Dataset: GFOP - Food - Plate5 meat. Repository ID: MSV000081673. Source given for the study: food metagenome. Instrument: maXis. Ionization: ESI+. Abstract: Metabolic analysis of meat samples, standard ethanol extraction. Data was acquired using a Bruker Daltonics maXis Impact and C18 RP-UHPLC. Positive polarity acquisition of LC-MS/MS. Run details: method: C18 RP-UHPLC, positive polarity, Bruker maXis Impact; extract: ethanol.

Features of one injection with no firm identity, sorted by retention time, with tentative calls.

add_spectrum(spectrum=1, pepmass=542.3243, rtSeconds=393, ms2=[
    (104.1072, 15.3, "C5H14NO+"),
    (184.0412, 5.9),
    (184.0735, 100.0, "C5H15NO4P+"),
    (337.2781, 4.1),
    (481.2416, 4.5),
    (542.3245, 17.0, "C28H49NO7P+ (precursor)")
])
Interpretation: Probably LPC 20:5, C28H48NO7P, as [M+H]+. Estimated probability 0.82.

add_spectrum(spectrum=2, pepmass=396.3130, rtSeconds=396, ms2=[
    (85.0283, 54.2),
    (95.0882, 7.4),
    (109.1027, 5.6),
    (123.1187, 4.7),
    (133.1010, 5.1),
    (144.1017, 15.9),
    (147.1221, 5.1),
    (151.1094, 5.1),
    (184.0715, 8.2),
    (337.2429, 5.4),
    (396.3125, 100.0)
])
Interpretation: Low-mass fragments fit 85.0283 C4H5O2+. Candidate ion formulas, none certain: C23H42NO4+ (score 0.26, explains 44%).

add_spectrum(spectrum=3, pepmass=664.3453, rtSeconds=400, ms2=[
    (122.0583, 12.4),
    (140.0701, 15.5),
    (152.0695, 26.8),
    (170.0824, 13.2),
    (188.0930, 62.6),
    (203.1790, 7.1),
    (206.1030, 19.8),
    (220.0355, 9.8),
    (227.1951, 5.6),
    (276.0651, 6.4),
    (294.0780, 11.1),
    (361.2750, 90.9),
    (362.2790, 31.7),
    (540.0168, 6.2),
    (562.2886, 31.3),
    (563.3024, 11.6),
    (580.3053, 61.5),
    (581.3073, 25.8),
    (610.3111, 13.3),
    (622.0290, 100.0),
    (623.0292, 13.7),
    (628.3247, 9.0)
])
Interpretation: Likely formula C31H54NO12P ([M+H]+, ion C31H55NO12P+).

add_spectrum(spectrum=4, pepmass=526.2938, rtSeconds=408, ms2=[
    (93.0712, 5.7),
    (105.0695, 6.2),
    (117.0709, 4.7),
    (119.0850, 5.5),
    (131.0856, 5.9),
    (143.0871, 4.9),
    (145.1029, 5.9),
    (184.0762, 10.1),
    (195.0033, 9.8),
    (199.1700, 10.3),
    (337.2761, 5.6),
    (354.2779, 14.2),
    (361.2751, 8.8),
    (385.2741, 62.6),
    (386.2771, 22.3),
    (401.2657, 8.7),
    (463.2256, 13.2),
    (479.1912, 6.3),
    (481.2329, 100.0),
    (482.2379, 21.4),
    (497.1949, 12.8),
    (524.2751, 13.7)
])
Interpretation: Ion formula probably C27H45NO7P+.

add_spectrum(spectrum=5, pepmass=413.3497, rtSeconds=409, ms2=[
    (70.0631, 3.6),
    (112.0867, 9.1, "C5H10N3+"),
    (144.1022, 24.7, "C7H14NO2+"),
    (158.0920, 8.5, "C6H12N3O2+"),
    (169.0962, 2.9),
    (186.1240, 67.8, "C8H16N3O2+"),
    (187.1277, 7.8),
    (199.1704, 5.5, "C12H23O2+"),
    (203.1579, 3.6),
    (322.2849, 3.9, "C19H36N3O+"),
    (353.3204, 3.4),
    (354.3020, 22.2, "C21H40NO3+"),
    (355.3002, 6.5),
    (396.3233, 25.7, "C22H42N3O3+"),
    (397.3236, 7.6),
    (413.3499, 100.0, "C22H45N4O3+ (precursor)")
])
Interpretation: Tentatively CCCCCCCCCCCCCC(=O)NC(CCCN=C(N)N)C(=O)OCC or a related isomer (C22H44N4O3, [M+H]+). Class: Carboxylic acids and derivatives. Estimated probability 0.65.
Possible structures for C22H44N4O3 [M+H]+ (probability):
- CCCCCCCCCCCCCC(=O)NC(CCCN=C(N)N)C(=O)OCC: 65%
- other: 35%

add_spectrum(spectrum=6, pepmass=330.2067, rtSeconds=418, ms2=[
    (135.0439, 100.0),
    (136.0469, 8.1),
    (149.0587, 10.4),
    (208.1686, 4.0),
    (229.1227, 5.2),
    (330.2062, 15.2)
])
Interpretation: Candidate ion formulas, none certain: C20H28NO3+ (score 0.51, explains 41%). The first would be C20H27NO3 as [M+H]+. Under C20H28NO3+: main product ions: 229.1227 C15H17O2+, 135.0439 C8H7O2+.

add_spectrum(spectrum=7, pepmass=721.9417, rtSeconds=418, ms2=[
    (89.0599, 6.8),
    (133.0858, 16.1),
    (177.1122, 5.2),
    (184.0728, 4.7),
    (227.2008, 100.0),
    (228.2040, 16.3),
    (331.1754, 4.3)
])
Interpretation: Low-mass fragments fit 89.0599 C4H9O2+.

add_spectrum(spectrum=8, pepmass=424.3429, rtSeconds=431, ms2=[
    (85.0288, 46.0, "C4H5O2+"),
    (86.0324, 1.9),
    (95.0850, 3.0, "C7H11+"),
    (97.1019, 2.4, "C7H13+"),
    (109.1004, 3.3, "C8H13+"),
    (123.1172, 2.7, "C9H15+"),
    (133.1011, 2.7),
    (144.1016, 13.8, "C7H14NO2+"),
    (145.1058, 2.3),
    (147.1159, 3.2),
    (161.1328, 2.9, "C12H17+"),
    (245.2271, 2.7, "C18H29+"),
    (263.2378, 1.9, "C18H31O+"),
    (365.2648, 2.1),
    (424.3427, 100.0, "C25H46NO4+ (precursor)")
])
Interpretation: The ion is C25H46NO4+. Class: Fatty Acyls. This scan alone may not settle the call. Estimated probability 0.98.

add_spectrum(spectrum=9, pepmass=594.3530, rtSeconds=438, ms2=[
    (104.1071, 36.3, "C5H14NO+"),
    (105.1089, 4.5),
    (133.0872, 6.5),
    (146.9783, 14.4),
    (176.9910, 4.4),
    (184.0786, 5.2),
    (227.2009, 9.3, "C14H27O2+"),
    (389.3141, 6.2),
    (512.2125, 4.9),
    (517.3671, 13.7, "C28H54O6P+"),
    (535.2186, 8.0),
    (535.2799, 100.0, "C27H45NaO7P+"),
    (536.2827, 36.5),
    (537.2872, 7.5),
    (591.8463, 5.2),
    (594.3524, 27.4, "C30H54NNaO7P+ (precursor)")
])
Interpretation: Tentatively the lipid LPC 22:4 (C30H54NO7P, [M+Na]+). Estimated probability 0.51.

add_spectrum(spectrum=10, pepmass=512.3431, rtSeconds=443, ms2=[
    (227.2004, 100.0, "C14H27O2+"),
    (228.2042, 12.9)
])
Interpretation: Ion formula probably C24H50NO10+. The call may need more than this one scan. Estimated probability 0.65.

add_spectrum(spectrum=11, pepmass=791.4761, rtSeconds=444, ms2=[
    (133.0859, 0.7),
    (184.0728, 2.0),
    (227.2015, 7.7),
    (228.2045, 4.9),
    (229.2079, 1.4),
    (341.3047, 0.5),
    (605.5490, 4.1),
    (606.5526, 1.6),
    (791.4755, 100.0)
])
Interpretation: Ion formula probably C38H72NaO15+. Another ion of the same compound would help confirm this.

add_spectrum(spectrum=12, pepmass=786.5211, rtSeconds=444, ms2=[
    (133.0854, 5.2),
    (184.0741, 8.6),
    (227.2008, 100.0, "C14H27O2+"),
    (228.2046, 16.5),
    (769.4960, 4.3, "C38H73O15+"),
    (786.5172, 4.6, "C38H76NO15+ (precursor)")
])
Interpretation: Likely formula C38H72O15 ([M+NH4]+, ion C38H76NO15+). Estimated probability 0.78.

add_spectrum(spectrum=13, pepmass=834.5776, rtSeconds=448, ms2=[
    (133.0859, 11.4),
    (177.1127, 5.7, "C8H17O4+"),
    (184.0742, 4.9),
    (227.2011, 100.0, "C14H27O2+"),
    (228.2041, 16.1),
    (834.5787, 10.9, "C40H84NO16+ (precursor)")
])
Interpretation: [M+NH4]+ of C40H80O16; probably CCCCCCCCCCCC(=O)OCCOCCOCCOCCOCCOCCOCCOCCOCCOCCOCCOCCOCCOCCO or a near isomer. Class: Fatty Acyls. Estimated probability 0.75.
Possible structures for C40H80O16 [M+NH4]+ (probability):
- CCCCCCCCCCCC(=O)OCCOCCOCCOCCOCCOCCOCCOCCOCCOCCOCCOCCOCCOCCO: 75%
- other: 25%

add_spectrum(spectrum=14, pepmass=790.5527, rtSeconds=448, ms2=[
    (133.0858, 9.6),
    (184.0727, 5.6),
    (227.2009, 100.0, "C14H27O2+"),
    (228.2043, 15.2),
    (605.5513, 7.9),
    (790.5495, 8.1, "C38H80NO15+ (precursor)")
])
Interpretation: [M+NH4]+ of C38H76O15; probably CCCCCCCCCCCC(=O)OCCOCCOCCOCCOCCOCCOCCOCCOCCOCCOCCOCCOCCO or a near isomer. Class: Fatty Acyls. Estimated probability 0.73.
Possible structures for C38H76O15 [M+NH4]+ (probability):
- CCCCCCCCCCCC(=O)OCCOCCOCCOCCOCCOCCOCCOCCOCCOCCOCCOCCOCCO: 73%
- other: 27%

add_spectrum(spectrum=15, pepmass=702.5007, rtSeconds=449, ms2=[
    (133.0861, 6.9),
    (227.2010, 100.0, "C14H27O2+"),
    (228.2049, 16.5)
])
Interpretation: [M+NH4]+ of C34H68O13; probably CCCCCCCCCCCC(=O)OCCOCCOCCOCCOCCOCCOCCOCCOCCOCCOCCO or a near isomer. Class: Fatty Acyls. Estimated probability 0.76.
Possible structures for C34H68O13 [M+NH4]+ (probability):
- CCCCCCCCCCCC(=O)OCCOCCOCCOCCOCCOCCOCCOCCOCCOCCOCCO: 76%
- other: 24%

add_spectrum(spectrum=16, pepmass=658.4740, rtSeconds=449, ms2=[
    (133.0868, 5.2),
    (227.2012, 100.0, "C14H27O2+"),
    (228.2040, 15.6)
])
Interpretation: [M+NH4]+ of C32H64O12; probably CCCCCCCCCCCC(=O)OCCOCCOCCOCCOCCOCCOCCOCCOCCOCCO or a near isomer. Class: Fatty Acyls. Estimated probability 0.75.
Possible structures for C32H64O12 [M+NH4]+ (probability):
- CCCCCCCCCCCC(=O)OCCOCCOCCOCCOCCOCCOCCOCCOCCOCCO: 75%
- other: 25%

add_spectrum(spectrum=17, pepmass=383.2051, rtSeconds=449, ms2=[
    (125.0014, 0.8),
    (133.0672, 0.7),
    (181.0851, 0.8),
    (184.0693, 1.2),
    (207.0621, 2.6, "C9H12NaO4+"),
    (211.0565, 1.3),
    (225.0739, 1.3, "C9H14NaO5+"),
    (227.0828, 2.5),
    (267.1211, 10.5, "C12H20NaO5+"),
    (268.1287, 0.8),
    (281.1373, 8.1, "C13H22NaO5+"),
    (282.1399, 0.7),
    (283.1452, 4.6),
    (284.1490, 0.9),
    (327.1422, 17.6, "C14H24NaO7+"),
    (328.1438, 3.2),
    (383.2047, 100.0, "C18H32NaO7+ (precursor)")
])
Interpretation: Likely Tributyl citrate, CCCCOC(=O)CC(O)(CC(=O)OCCCC)C(=O)OCCCC (C18H32O7, [M+Na]+). Estimated probability 0.83.
Possible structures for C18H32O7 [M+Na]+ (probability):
- Tributyl citrate, CCCCOC(=O)CC(O)(CC(=O)OCCCC)C(=O)OCCCC: 83%
- tris(2-methylpropyl) 2-hydroxypropane-1,2,3-tricarboxylate, CC(C)COC(=O)CC(O)(CC(=O)OCC(C)C)C(=O)OCC(C)C: 6%
- other: 11%

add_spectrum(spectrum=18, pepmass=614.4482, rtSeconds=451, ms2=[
    (133.0858, 6.0),
    (227.2008, 100.0, "C14H27O2+"),
    (228.2048, 15.6),
    (255.2327, 6.8, "C16H31O2+"),
    (341.3074, 10.7)
])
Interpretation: Tentatively CCCCCCCCCCCC(=O)OCCOCCOCCOCCOCCOCCOCCOCCOCCO or a related isomer (C30H60O11, [M+NH4]+). Class: Fatty Acyls. Estimated probability 0.68.
Possible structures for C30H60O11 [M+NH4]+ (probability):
- CCCCCCCCCCCC(=O)OCCOCCOCCOCCOCCOCCOCCOCCOCCO: 68%
- other: 32%

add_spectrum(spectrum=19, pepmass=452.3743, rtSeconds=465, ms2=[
    (83.0869, 3.4),
    (85.0289, 32.6, "C4H5O2+"),
    (109.1048, 2.8),
    (123.1158, 3.5),
    (133.0856, 3.6),
    (135.1152, 2.3),
    (144.1027, 13.4, "C7H14NO2+"),
    (145.1056, 2.4),
    (175.1494, 2.2),
    (291.2681, 2.4, "C20H35O+"),
    (432.3199, 2.7),
    (433.3282, 3.3),
    (452.3736, 100.0, "C27H50NO4+ (precursor)")
])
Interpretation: The ion is C27H50NO4+. Class: Fatty Acyls. This scan alone may not settle the call. Estimated probability 0.91.

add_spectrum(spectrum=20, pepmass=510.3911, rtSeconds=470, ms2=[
    (86.0967, 15.4, "C5H12N+"),
    (104.1069, 85.1, "C5H14NO+"),
    (105.1075, 4.4),
    (125.0001, 33.7, "C2H6O4P+"),
    (166.0621, 5.1, "C5H13NO3P+"),
    (181.0271, 13.9, "C5H10O5P+"),
    (184.0730, 100.0, "C5H15NO4P+"),
    (185.0787, 7.4),
    (240.0965, 17.0),
    (341.3083, 4.8),
    (507.3336, 6.7),
    (508.3790, 67.7),
    (508.5816, 4.4),
    (510.3903, 56.8, "C26H57NO6P+ (precursor)")
])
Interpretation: Likely formula C26H56NO6P ([M+H]+, ion C26H57NO6P+). Class: Glycerophospholipids. Estimated probability 0.98.

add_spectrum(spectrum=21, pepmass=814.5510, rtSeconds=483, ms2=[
    (133.0855, 6.8),
    (184.0737, 13.6, "C9H12O4+•"),
    (255.2323, 100.0, "C16H31O2+"),
    (256.2357, 19.2),
    (283.2642, 14.6, "C18H35O2+"),
    (797.5255, 4.7, "C40H77O15+"),
    (814.5529, 5.4, "C40H80NO15+ (precursor)")
])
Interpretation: Ion formula probably C40H80NO15+. Estimated probability 0.65.
Possible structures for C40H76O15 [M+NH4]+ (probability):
- CCCCCCCCCCCCCC(=O)OCCOCCOCCOCCOCCOCCOCCOCCOCCOCCOC(=O)CCCCC(=O)O (in silico): 16%
- other: 84%

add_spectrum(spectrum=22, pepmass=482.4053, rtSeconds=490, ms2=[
    (89.0599, 42.0),
    (133.0865, 100.0),
    (134.0911, 7.7),
    (149.0963, 15.5, "C10H13O+"),
    (177.1105, 19.2),
    (195.1255, 8.4),
    (239.1499, 13.6, "C10H23O6+"),
    (283.1751, 44.2, "C12H27O7+"),
    (339.2220, 7.7),
    (339.2986, 7.9),
    (480.3643, 8.2),
    (480.5164, 28.3)
])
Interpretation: Likely formula C25H52O7 ([M+NH4]+, ion C25H56NO7+). Class: Organooxygen compounds. This scan alone may not settle the call. Estimated probability 0.84.
Possible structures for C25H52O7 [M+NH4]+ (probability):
- CCCCCCCCCCCCCOCCOCCOCCOCCOCCOCCO: 22%
- CCCCCCCCCCCC(C)OCCOCCOCCOCCOCCOCCO (in silico): 6%
- other: 72%
